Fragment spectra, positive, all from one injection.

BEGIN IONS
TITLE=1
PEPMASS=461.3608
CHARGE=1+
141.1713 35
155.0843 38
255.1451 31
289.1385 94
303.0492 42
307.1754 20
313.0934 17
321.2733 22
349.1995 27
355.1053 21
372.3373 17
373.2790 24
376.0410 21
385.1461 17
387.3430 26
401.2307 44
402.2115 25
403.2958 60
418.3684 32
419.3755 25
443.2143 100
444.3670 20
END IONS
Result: Tentative composition C29H49O4+. A better scan would help confirm this. Retention time: 86.1 min.

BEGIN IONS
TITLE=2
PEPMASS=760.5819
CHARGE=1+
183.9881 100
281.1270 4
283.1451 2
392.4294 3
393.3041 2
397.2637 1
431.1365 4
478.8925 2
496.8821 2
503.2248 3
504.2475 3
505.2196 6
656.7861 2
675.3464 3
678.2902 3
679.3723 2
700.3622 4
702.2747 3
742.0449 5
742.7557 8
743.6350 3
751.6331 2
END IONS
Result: Composition C42H83NO8P+; not identified further. Retention time: 86.2 min.

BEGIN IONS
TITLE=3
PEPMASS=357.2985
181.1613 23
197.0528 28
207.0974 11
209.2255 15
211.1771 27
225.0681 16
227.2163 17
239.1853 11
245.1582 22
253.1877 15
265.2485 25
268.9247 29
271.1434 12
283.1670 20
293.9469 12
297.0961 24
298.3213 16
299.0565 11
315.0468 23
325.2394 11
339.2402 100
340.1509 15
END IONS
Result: Tentative composition C21H41O4+. Retention time: 86.2 min.

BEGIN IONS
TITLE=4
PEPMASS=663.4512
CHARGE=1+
439.2026 13 C26H32O4P+
495.2647 100 C30H40O4P+ (C12H24 lost)
551.3278 68 C34H48O4P+ (C8H16 lost)
607.3902 17 C38H56O4P+ (C4H8 lost)
663.4548 2 C42H64O4P+ (precursor)
END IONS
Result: [M+H]+ of C42H63O4P, probably Tris(2,4-di-tert-butylphenyl)phosphate, CC(C)(C)c1ccc(OP(=O)(Oc2ccc(C(C)(C)C)cc2C(C)(C)C)Oc2ccc(C(C)(C)C)cc2C(C)(C)C)c(C(C)(C)C)c1. Retention time: 86.3 min.
Candidates for C42H63O4P [M+H]+, with the chance of each: Tris(2,4-di-tert-butylphenyl)phosphate, CC(C)(C)c1ccc(OP(=O)(Oc2ccc(C(C)(C)C)cc2C(C)(C)C)Oc2ccc(C(C)(C)C)cc2C(C)(C)C)c(C(C)(C)C)c1 (80%); tris(3,5-ditert-butylphenyl) phosphate, CC(C)(C)c1cc(OP(=O)(Oc2cc(C(C)(C)C)cc(C(C)(C)C)c2)Oc2cc(C(C)(C)C)cc(C(C)(C)C)c2)cc(C(C)(C)C)c1 (4%); none of these (16%)

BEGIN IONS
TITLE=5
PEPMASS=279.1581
95.0857 27 C7H11+ (C9H12O4 lost)
97.1013 13 C7H13+ (C9H10O4 lost)
109.1008 25 C8H13+ (C8H10O4 lost)
121.1005 21 C9H13+ (C7H10O4 lost)
123.0800 24 C8H11O+ (C8H12O3 lost)
123.1167 19 C9H15+ (C7H8O4 lost)
125.0609 12
131.0837 13
149.0231 100 C8H5O3+ (C8H18O lost)
177.1276 18 C12H17O+ (C4H6O3 lost)
181.1214 19 C11H17O2+ (C5H6O2 lost)
187.1922 10
191.0678 17
248.9804 10
261.1442 18
261.2195 25
262.2238 20
END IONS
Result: Ion C16H23O4+, likely [M+H]+ of C16H22O4; structure open. Retention time: 86.3 min.

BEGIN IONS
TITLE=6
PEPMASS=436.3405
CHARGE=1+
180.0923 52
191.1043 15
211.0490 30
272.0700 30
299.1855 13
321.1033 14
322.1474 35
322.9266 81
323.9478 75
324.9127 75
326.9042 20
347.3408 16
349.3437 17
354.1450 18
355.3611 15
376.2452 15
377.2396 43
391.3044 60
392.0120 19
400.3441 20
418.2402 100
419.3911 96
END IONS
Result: Tentative composition C26H46NO4+. A better scan would help confirm this. Much of the strong signal is not assigned to this ion. Retention time: 86.4 min.

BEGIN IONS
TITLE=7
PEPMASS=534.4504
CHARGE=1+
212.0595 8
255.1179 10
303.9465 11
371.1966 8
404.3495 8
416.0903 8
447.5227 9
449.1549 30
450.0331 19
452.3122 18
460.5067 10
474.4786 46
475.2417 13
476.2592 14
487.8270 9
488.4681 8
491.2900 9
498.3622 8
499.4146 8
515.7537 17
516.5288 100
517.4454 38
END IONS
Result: Tentative composition C33H60NO4+. Retention time: 86.5 min.

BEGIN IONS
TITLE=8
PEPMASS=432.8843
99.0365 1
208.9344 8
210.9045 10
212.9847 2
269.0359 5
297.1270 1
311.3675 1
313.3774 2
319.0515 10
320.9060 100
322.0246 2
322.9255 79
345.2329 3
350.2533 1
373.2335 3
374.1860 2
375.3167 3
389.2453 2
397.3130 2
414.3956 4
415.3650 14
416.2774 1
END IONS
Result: Reads as inorganic or metal-containing ion. A better scan would help confirm this. Retention time: 86.5 min.

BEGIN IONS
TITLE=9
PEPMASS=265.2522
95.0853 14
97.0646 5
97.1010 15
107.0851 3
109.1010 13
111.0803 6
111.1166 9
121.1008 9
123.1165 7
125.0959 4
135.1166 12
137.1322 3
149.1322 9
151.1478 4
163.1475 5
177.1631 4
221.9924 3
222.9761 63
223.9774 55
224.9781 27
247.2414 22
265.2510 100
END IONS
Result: Composition C18H33O+; not identified further. Retention time: 86.5 min.

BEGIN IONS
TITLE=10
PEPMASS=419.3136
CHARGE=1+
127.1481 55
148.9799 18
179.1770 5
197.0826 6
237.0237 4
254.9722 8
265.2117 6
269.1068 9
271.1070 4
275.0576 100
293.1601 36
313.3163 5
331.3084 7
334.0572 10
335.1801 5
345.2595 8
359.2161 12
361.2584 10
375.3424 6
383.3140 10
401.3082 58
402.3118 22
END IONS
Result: Tentative composition C26H43O4+. Retention time: 86.5 min.

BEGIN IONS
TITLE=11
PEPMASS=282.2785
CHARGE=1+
95.0855 11 C7H11+ (C11H25NO lost)
97.1011 17 C7H13+ (C11H23NO lost)
100.0756 7 C5H10NO+ (C13H26 lost)
109.1011 9 C8H13+ (C10H23NO lost)
111.0803 6 C7H11O+ (C11H25N lost)
111.1168 11 C8H15+ (C10H21NO lost)
114.0912 12 C6H12NO+ (C12H24 lost)
121.1010 9 C9H13+ (C9H23NO lost)
123.1166 5 C9H15+ (C9H21NO lost)
125.0959 5 C8H13O+ (C10H23N lost)
128.1068 10 C7H14NO+ (C11H22 lost)
135.1167 14 C10H15+ (C8H21NO lost)
139.1115 5 C9H15O+ (C9H21N lost)
142.1224 7 C8H16NO+ (C10H20 lost)
149.1323 12 C11H17+ (C7H19NO lost)
156.1381 5 C9H18NO+ (C9H18 lost)
163.1479 8
170.1537 5 C10H20NO+ (C8H16 lost)
177.1635 5
247.2417 38 C18H31+ (H2O + NH3 lost)
265.2521 32 C18H33O+ (NH3 lost)
282.2788 100 C18H36NO+ (precursor)
END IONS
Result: Tentatively the lipid FA 18:1 amide (C18H35NO, [M+H]+). Retention time: 86.6 min.

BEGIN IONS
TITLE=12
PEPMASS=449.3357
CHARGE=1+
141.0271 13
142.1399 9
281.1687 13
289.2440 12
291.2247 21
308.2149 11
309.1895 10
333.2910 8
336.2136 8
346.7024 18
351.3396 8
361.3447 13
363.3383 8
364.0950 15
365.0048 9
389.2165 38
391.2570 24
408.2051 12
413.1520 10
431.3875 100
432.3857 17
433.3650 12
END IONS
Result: Tentative composition C26H45N2O4+. A better scan would help confirm this. Retention time: 86.6 min.

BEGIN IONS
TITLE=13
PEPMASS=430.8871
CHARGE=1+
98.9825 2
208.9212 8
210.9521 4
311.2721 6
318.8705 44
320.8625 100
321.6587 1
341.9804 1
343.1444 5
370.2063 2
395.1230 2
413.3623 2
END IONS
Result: Reads as inorganic or metal-containing ion. A better scan would help confirm this. Retention time: 86.6 min.

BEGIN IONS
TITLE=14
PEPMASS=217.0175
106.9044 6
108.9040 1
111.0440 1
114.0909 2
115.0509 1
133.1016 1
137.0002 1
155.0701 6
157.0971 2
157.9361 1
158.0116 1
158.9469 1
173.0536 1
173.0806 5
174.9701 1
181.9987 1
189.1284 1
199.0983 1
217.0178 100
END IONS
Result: Precursor loses C3H6 to 174.9701. Fragments with one fitting formula: 111.0440 C6H7O2+. No formula scored well. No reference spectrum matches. Retention time: 86.6 min.

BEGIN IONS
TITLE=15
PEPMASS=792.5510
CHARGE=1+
334.2700 2
339.2351 2
351.2736 2
394.4210 2
448.4476 2
492.4592 2
508.4270 3
593.5994 3
604.4768 2
612.6450 2
630.7566 2
646.5620 3
651.5117 100 C39H72O5P+ (C6H7NO3 lost)
652.2184 4
666.7535 2
695.8773 2
707.4487 3
718.6050 3
732.5411 4
734.5356 2
749.6119 12
750.3550 2
END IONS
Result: Tentative composition C45H79NO8P+. Likely class: Glycerophospholipids. A better scan would help confirm this. Retention time: 86.7 min.

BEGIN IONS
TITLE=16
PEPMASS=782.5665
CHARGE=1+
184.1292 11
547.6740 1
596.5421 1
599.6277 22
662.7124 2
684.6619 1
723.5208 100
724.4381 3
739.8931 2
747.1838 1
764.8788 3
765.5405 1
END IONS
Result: Composition C42H82NNaO8P+; not identified further. A better scan would help confirm this. Retention time: 86.7 min.

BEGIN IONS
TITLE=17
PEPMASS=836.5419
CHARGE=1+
358.1350 5
443.2349 7
487.3443 11
508.4625 6
552.3218 10 C30H49O7P+•
569.5214 4
570.4408 4
649.3811 4
651.5486 100
695.4677 7
702.8187 4
733.3796 4
738.7103 25
749.5847 29
751.3901 18
754.3855 6
777.6447 11
778.5062 6
782.5361 3
792.6805 5
793.7291 7
818.8342 8
END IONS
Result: Tentatively the lipid PC 38:7;O2 (C46H78NO10P, [M+H]+). A better scan would help confirm this. Retention time: 86.7 min.

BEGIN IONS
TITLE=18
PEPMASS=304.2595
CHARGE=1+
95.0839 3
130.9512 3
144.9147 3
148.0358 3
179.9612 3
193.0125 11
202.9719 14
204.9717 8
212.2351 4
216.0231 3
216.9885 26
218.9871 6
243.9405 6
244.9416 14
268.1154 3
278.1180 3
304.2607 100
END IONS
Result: Composition C18H35NNaO+; not identified further. This ion alone may not settle the call. Retention time: 86.7 min.

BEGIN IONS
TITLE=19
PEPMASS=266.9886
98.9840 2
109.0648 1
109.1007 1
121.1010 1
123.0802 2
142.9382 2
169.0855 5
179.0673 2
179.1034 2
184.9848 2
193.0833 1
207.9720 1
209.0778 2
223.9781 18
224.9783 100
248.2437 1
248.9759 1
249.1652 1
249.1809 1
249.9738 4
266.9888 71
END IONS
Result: Reads as inorganic or metal-containing ion. Retention time: 86.8 min.

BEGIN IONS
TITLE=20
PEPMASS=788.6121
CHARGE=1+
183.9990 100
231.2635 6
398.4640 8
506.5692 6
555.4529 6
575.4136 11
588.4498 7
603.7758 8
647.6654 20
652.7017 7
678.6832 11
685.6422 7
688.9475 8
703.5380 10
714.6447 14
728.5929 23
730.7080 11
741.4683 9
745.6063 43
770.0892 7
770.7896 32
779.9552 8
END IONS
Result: Tentative composition C44H87NO8P+. Retention time: 86.8 min.

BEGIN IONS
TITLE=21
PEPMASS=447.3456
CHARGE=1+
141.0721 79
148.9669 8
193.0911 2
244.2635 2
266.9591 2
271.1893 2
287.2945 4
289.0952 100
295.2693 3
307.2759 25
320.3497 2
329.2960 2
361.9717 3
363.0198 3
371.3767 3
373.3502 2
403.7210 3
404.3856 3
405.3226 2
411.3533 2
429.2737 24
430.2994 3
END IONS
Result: Tentative composition C28H47O4+. A better scan would help confirm this. Much of the strong signal is not assigned to this ion. Retention time: 86.9 min.

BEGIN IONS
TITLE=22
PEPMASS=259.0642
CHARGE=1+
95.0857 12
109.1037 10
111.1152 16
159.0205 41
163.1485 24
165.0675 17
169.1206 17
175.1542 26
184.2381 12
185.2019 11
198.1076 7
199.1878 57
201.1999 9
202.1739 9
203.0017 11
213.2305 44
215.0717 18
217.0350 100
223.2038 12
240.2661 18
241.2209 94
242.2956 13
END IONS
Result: Precursor loses C4H8 to 203.0017. Fragments with one fitting formula: 95.0857 C7H11+. No formula scored well. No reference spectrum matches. Retention time: 86.9 min.

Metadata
Organism: Mus musculus
Instrument: LTQ Orbitrap Velos
Strain: C57BL/6J
Method: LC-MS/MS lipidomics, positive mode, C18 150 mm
Extract: MPLEx chloroform/methanol, lipid phase
Material: brain cortex
Treatment: West Nile virus E218A mutant
Time: 6 days
Project: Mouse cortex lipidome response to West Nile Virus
Tags: omics, lipidomics, WNV
MassIVE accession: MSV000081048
